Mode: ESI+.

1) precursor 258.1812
241.1179 193
241.0191 319
213.0245 199
177.0245 238
171.1128 242 C8H15N2O2+ loss of C4H9NO
166.0975 342
146.0271 218
143.1180 633 C7H15N2O+
130.0864 133 C6H12NO2+
130.0500 156 C5H8NO3+
129.1024 206 C6H13N2O+
116.0707 353 C5H10NO2+
111.0441 140 C6H7O2+
86.0965 353 C5H12N+
84.0808 999 C5H10N+
84.0444 247 C4H6NO+
72.0810 447 C4H10N+
70.0654 432 C4H8N+
Which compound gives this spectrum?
Ion formula probably C12H24N3O3+. RT 21 s.

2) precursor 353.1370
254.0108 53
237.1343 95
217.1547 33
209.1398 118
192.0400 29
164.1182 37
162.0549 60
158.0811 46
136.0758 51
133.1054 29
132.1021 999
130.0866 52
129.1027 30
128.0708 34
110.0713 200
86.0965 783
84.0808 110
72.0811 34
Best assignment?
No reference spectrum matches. No confident formula. Low-mass fragments fit 136.0758 C8H10NO+, 132.1021 C6H14NO2+, 130.0866 C6H12NO2+, 110.0713 C5H8N3+, 86.0965 C5H12N+, 84.0808 C5H10N+. Often a marker: 110.0713 (histidine immonium), 86.0965 (leucine or isoleucine immonium); isomers are possible. RT 21 s.

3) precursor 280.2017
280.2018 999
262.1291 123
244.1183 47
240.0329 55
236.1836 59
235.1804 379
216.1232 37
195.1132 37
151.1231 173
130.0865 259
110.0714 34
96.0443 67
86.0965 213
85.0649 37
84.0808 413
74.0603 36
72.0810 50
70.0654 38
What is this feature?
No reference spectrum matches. Tentative formulas, best first: C15H26N3O2+ (76% of fragment height). Losses from the precursor: CH3NO to 235.1804. Low-mass fragments fit 151.1231 C9H15N2+, 130.0865 C6H12NO2+, 110.0714 C5H8N3+, 96.0443 C5H6NO+, 86.0965 C5H12N+, 85.0649 C5H9O+, 84.0808 C5H10N+, 74.0603 C3H8NO+, 72.0810 C4H10N+, 70.0654 C4H8N+. Often a marker: 86.0965 (leucine or isoleucine immonium), 84.0808 (lysine or pipecolate immonium); isomers are possible. RT 27 s.

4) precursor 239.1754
239.1753 999 C13H23N2O2+ (precursor)
234.9606 15
216.9503 31
180.1577 27
179.1544 282 C11H19N2+ loss of C2H4O2
175.1232 22 C11H15N2+ loss of C2H8O2
169.0972 112 C8H13N2O2+ loss of C5H10
152.0708 25 C8H10NO2+ loss of C5H13N
151.0867 37 C8H11N2O+ loss of C5H12O
133.0859 40
123.0918 72 C7H11N2+
109.0760 72 C6H9N2+
89.0597 96
86.0964 15 C5H12N+
84.9597 26
84.0808 43 C5H10N+
73.0285 15 C3H5O2+
71.0857 14 C5H11+
Annotation?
Ion C13H23N2O2+, likely [M+H]+ of C13H22N2O2; structure open. RT 44 s.

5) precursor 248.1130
248.1121 75 C10H18NO6+ (precursor)
230.1176 85
226.9231 73
224.9273 150
184.0969 54 C9H14NO3+ loss of CH2O2 + H2O
133.0497 150 C5H9O4+
132.1022 73 C6H14NO2+
124.0759 108 C7H10NO+
117.0740 78
116.0707 999 C5H10NO2+
115.0389 67 C5H7O3+
104.0529 204
86.0965 158 C5H12N+
84.9597 62
84.0809 82 C5H10N+
72.0447 81 C3H6NO+
70.0654 153 C4H8N+
56.0499 86 C3H6N+
Identity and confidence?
Ion C10H18NO6+, likely [M+H]+ of C10H17NO6; structure open. RT 45 s.
Chance of each structure for C10H17NO6 [M+H]+: 11% O=C(O)C1CCCN1C1OCC(O)C(O)C1O | 7% O=C(O)C1CCCN1C1OC(CO)C(O)C1O (in silico) | 5% O=C(OC1C(CO)OC(O)C1O)C1CCCN1 | 77% other

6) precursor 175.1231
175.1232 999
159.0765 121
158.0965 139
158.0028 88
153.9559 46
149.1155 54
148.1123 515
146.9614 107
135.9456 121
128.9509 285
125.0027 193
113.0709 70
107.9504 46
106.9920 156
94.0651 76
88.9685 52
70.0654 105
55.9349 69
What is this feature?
The ion is C11H15N2+. Possibly formed in the source. RT 50 s.

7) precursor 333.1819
333.1808 999 C18H25N2O4+ (precursor)
274.1637 46
273.1596 158 C16H21N2O2+ loss of C2H4O2
204.0867 88
186.0763 44 C8H12NO4+
185.1650 79 C10H21N2O+
158.0809 51 C7H12NO3+
140.1073 288 C8H14NO+
130.0864 42 C6H12NO2+
116.0706 57 C5H10NO2+
106.0733 85
105.0700 967 C8H9+
102.0549 32
90.0547 29
86.0965 211 C5H12N+
84.0808 91 C5H10N+
72.0810 90 C4H10N+
70.0653 33
Best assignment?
Ion formula probably C18H25N2O4+. RT 52 s.

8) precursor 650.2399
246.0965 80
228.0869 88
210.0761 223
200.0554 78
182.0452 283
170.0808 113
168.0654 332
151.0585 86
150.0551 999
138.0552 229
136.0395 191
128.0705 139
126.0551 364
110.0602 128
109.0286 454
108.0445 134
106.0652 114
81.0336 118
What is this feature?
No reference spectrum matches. Tentative formulas, best first: C26H40N3O16+ (100% of fragment height). Low-mass fragments fit 168.0654 C8H10NO3+, 138.0552 C7H8NO2+, 128.0705 C6H10NO2+, 126.0551 C6H8NO2+, 110.0602 C6H8NO+, 109.0286 C6H5O2+, 108.0445 C6H6NO+, 106.0652 C7H8N+, 81.0336 C5H5O+. RT 54 s.

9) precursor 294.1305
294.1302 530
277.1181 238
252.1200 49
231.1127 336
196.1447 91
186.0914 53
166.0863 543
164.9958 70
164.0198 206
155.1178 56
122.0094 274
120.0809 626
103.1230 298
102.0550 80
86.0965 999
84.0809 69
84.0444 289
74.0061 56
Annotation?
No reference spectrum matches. Tentative formulas, best first: C11H24N3O2S2+ (67% of fragment height). Low-mass fragments fit 155.1178 C8H15N2O+, 120.0809 C8H10N+, 103.1230 C5H15N2+, 102.0550 C4H8NO2+, 86.0965 C5H12N+, 84.0809 C5H10N+, 84.0444 C4H6NO+. Often a marker: 120.0809 (phenylalanine immonium), 86.0965 (leucine or isoleucine immonium), 84.0444 (glutamate or glutamine fragment); isomers are possible. RT 71 s.

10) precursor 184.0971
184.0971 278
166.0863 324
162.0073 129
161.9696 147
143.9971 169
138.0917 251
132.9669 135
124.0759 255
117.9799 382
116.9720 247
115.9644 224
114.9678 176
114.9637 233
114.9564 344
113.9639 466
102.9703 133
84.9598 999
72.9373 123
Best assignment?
Ion formula probably C9H14NO3+. This ion alone may not settle the call. Much of the strong signal is not assigned to this ion. RT 106 s.

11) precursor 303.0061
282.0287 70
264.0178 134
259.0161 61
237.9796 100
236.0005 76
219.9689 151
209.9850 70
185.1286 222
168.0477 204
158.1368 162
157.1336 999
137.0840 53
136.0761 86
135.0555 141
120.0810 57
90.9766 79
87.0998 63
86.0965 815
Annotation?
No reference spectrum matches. No confident formula. Low-mass fragments fit 86.0965 C5H12N+. Often a marker: 86.0965 (leucine or isoleucine immonium); isomers are possible. RT 121 s.

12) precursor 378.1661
263.1032 56 C13H15N2O4+
235.1079 109 C12H15N2O3+
233.0949 53
231.0975 124 C9H15N2O5+
217.0972 107 C12H13N2O2+
191.1181 54 C11H15N2O+
188.0744 45
171.1493 57 C9H19N2O+
129.1027 55 C6H13N2O+
120.0809 379 C8H10N+
117.0743 66
116.0707 999 C5H10NO2+
104.0530 76
86.0966 96 C5H12N+
84.0810 60 C5H10N+
72.0810 118 C4H10N+
70.0654 342 C4H8N+
56.0500 46 C3H6N+
Best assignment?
Likely Phe-Asp-Pro, NC(Cc1ccccc1)C(=O)NC(CC(=O)O)C(=O)N1CCCC1C(=O)O or a close isomer (C18H23N3O6, [M+H]+). RT 123 s.
Chance of each structure for C18H23N3O6 [M+H]+: 74% Phe-Asp-Pro, NC(Cc1ccccc1)C(=O)NC(CC(=O)O)C(=O)N1CCCC1C(=O)O | 26% other

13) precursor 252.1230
236.0922 70 C12H14NO4+ loss of CH4
210.1105 122
208.0977 86 C11H14NO3+ loss of C2H4O
205.1341 80
188.1075 65 C12H14NO+ loss of CH2O2 + H2O
180.1020 88 C10H14NO2+ loss of C3H4O2
146.0968 120 C10H12N+
120.0811 186 C8H10N+
107.0491 385 C7H7O+
104.0708 180 C4H10NO2+
94.0652 65 C6H8N+
87.0442 152 C4H7O2+
86.0966 152 C5H12N+
86.0601 999 C4H8NO+
84.0810 164 C5H10N+
81.0700 77 C6H9+
70.0656 64 C4H8N+
55.0549 63 C4H7+
What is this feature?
Ion C13H18NO4+, likely [M+H]+ of C13H17NO4; structure open. RT 134 s.
Chance of each structure for C13H17NO4 [M+H]+: 18% O=C(O)CCCNC(=O)CCc1ccc(O)cc1 (in silico) | 82% other

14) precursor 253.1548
253.1545 844 C13H21N2O3+ (precursor)
209.1369 72
208.1334 525 C12H18NO2+ loss of CH3NO
206.1178 63 C12H16NO2+ loss of CH5NO
183.0848 116
182.0814 565 C9H12NO3+ loss of C4H9N
166.0581 92
165.0547 436 C9H9O3+ loss of C4H12N2
160.1121 300 C11H14N+ loss of C2H7NO3
148.1122 64 C10H14N+
147.0442 67
144.0810 67 C10H10N+
137.0793 174
136.0760 999 C8H10NO+
124.0759 359 C7H10NO+
123.0441 77 C7H7O2+
119.0494 68 C8H7O+
84.0809 230 C5H10N+
Identity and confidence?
Ion formula probably C13H21N2O3+. This ion alone may not settle the call. RT 153 s.

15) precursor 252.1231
236.0376 821
208.1335 91 C12H18NO2+ loss of CO2
207.0850 103
206.1175 58 C12H16NO2+ loss of CH2O2
206.0814 972 C11H12NO3+ loss of C2H6O
190.0325 60
188.0710 374 C11H10NO2+ loss of C2H8O2
182.0816 321 C9H12NO3+ loss of C4H6O
165.0548 235 C9H9O3+ loss of C4H9NO
146.0602 173 C9H8NO+
144.0809 56 C10H10N+
136.0760 719 C8H10NO+
124.0763 55 C7H10NO+
121.0844 90
120.0809 999 C8H10N+
108.0809 155 C7H10N+
84.0808 79 C5H10N+
73.0109 92
Best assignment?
Likely Tyr-C4:0, CCCC(=O)NC(Cc1ccc(O)cc1)C(=O)O or a close isomer (C13H17NO4, [M+H]+). RT 155 s.
Chance of each structure for C13H17NO4 [M+H]+: 46% Tyr-C4:0, CCCC(=O)NC(Cc1ccc(O)cc1)C(=O)O | 3% CC(C)C(=O)NC(Cc1ccc(O)cc1)C(=O)O | 51% other

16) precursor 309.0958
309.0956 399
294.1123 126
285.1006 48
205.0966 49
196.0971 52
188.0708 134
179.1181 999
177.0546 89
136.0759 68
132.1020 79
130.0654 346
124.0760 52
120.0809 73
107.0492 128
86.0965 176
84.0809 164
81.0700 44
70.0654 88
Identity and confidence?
The ion is C14H14N4NaO3+. This ion alone may not settle the call. RT 158 s.

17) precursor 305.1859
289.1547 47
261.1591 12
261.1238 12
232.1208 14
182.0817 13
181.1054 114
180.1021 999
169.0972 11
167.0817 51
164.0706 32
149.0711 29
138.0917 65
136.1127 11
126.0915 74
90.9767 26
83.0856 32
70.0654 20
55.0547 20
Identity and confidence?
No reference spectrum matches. Tentative formulas, best first: C17H25N2O3+ (88% of fragment height). The first would be C17H24N2O3 as [M+H]+. Under C17H25N2O3+: peaks explained: 289.1547 C16H21N2O3+, 180.1021 C10H14NO2+, 167.0817 C8H11N2O2+, 138.0917 C8H12NO+, 126.0915 C7H12NO+. RT 162 s.

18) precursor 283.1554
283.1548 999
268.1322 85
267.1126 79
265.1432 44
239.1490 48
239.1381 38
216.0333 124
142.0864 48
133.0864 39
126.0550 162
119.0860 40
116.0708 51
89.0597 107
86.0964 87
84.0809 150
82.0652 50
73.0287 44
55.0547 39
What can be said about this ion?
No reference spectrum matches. No confident formula. Low-mass fragments fit 133.0864 C6H13O3+, 119.0860 C9H11+, 89.0597 C4H9O2+, 86.0964 C5H12N+, 84.0809 C5H10N+, 82.0652 C5H8N+, 73.0287 C3H5O2+, 55.0547 C4H7+. Often a marker: 133.0864 (polyethylene glycol unit), 89.0597 (polyethylene glycol unit), 86.0964 (leucine or isoleucine immonium); isomers are possible. RT 168 s.

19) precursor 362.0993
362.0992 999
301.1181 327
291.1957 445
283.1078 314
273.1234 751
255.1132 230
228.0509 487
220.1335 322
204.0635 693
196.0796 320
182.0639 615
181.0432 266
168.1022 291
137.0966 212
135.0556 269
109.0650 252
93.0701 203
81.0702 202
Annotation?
Ion formula probably C19H17NNaO5+. This ion alone may not settle the call. RT 185 s.

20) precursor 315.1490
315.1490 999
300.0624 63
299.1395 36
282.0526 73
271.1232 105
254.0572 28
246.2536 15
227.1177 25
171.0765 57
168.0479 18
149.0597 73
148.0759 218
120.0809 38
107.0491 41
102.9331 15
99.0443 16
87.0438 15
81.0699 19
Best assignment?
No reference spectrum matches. Tentative formulas, best first: C13H23N4O3S+ (62% of fragment height). Low-mass fragments fit 171.0765 C7H11N2O3+, 120.0809 C8H10N+, 107.0491 C7H7O+, 99.0443 C5H7O2+, 87.0438 C4H7O2+, 81.0699 C6H9+. Often a marker: 120.0809 (phenylalanine immonium); isomers are possible. RT 199 s.

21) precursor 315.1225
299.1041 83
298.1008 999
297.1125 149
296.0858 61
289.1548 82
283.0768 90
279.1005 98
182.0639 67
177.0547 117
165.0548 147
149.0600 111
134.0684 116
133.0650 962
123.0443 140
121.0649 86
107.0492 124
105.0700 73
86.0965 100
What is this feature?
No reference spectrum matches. No confident formula. Losses from the precursor: H2O to 297.1125. Low-mass fragments fit 123.0443 C7H7O2+, 121.0649 C8H9O+, 107.0492 C7H7O+, 105.0700 C8H9+, 86.0965 C5H12N+. RT 202 s.

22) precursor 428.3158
428.3156 999 C27H42NO3+ (precursor)
412.3202 253
304.1177 33
273.2212 61 C19H29O+
271.2058 34 C19H27O+
255.2110 46 C19H27+
180.1019 57 C10H14NO2+
161.1324 94 C12H17+
128.0708 379 C6H10NO2+
123.0805 42 C8H11O+
121.1013 64 C9H13+
118.0863 146 C5H12NO2+
112.0757 64 C6H10NO+
107.0856 39 C8H11+
105.0699 31 C8H9+
100.0756 42 C5H10NO+
95.0854 35 C7H11+
91.8906 37
What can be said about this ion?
Ion C27H42NO3+, likely [M+H]+ of C27H41NO3; structure open. A better scan would help confirm this. RT 215 s.
Chance of each structure for C27H41NO3 [M+H]+: 13% Cc1cnc(C(C)C2C(O)CC3C4CCC5CC(O)CCC5(C)C4CCC32C)c(O)c1 (in silico) | 87% other

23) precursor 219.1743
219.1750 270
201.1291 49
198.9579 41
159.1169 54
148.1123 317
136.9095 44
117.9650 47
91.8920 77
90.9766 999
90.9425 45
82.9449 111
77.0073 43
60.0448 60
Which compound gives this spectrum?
The ion is C15H23O+. This ion alone may not settle the call. Much of the strong signal is not assigned to this ion. RT 217 s.

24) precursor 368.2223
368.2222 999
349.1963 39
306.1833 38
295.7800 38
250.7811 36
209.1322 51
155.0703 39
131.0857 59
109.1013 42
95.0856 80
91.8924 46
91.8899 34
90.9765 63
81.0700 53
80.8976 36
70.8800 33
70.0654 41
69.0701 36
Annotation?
Ion formula probably C23H30NO3+. RT 222 s.

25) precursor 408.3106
374.2764 51
373.2736 187 C24H37O3+ loss of H2O + NH3
357.2423 46
356.2664 270
355.2631 999 C24H35O2+ loss of 2 H2O + NH3
339.2318 95
337.2525 59 C24H33O+ loss of H9NO3
321.2210 72
319.2420 57 C24H31+ loss of H11NO4
257.1534 42
245.1537 73
227.1792 37
213.1640 67 C16H21+
199.1483 44 C15H19+
159.1169 66 C12H15+
147.1168 40
145.1014 46 C11H13+
81.0700 43 C6H9+
Identity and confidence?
Tentatively 7alpha-hydroxy-3-oxo-5beta-cholan-24-oate, CC(CCC(=O)O)C1CCC2C3C(O)CC4CC(=O)CCC4(C)C3CCC12C or a related isomer (C24H38O4, [M+NH4]+). Class: Steroids and steroid derivatives. RT 225 s.
Chance of each structure for C24H38O4 [M+NH4]+: 30% Apocholic acid, CC(CCC(=O)O)C1CCC2=C3CCC4CC(O)CCC4(C)C3CC(O)C21C | 12% 7alpha-hydroxy-3-oxo-5beta-cholan-24-oate, CC(CCC(=O)O)C1CCC2C3C(O)CC4CC(=O)CCC4(C)C3CCC12C | 58% other

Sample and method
Species: Homo sapiens
Instrument: Q Exactive
Preparation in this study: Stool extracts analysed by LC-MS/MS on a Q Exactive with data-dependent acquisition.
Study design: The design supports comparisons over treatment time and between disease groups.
Material: feces
Time: week 2
Clinical group: Crohn's disease
Study: Untargeted Metabolomics Samples UCSD
Tags: untargeted metabolomics, LCMS
Repository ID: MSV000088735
